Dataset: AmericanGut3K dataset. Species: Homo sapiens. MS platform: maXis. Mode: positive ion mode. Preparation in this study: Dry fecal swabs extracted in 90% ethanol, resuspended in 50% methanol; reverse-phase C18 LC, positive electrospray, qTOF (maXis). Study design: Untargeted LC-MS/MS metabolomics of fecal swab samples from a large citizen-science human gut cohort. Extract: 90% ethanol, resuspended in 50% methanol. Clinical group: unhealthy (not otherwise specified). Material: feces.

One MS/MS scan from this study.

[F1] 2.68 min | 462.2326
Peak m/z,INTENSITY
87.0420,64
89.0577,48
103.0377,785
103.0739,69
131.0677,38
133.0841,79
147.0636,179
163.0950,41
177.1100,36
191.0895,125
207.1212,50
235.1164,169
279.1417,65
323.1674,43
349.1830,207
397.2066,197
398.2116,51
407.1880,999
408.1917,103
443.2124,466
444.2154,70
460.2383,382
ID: Small ions: 103.0377 C4H7O3+. Tentative formulas, best first: C21H36NO10+ 0.36.
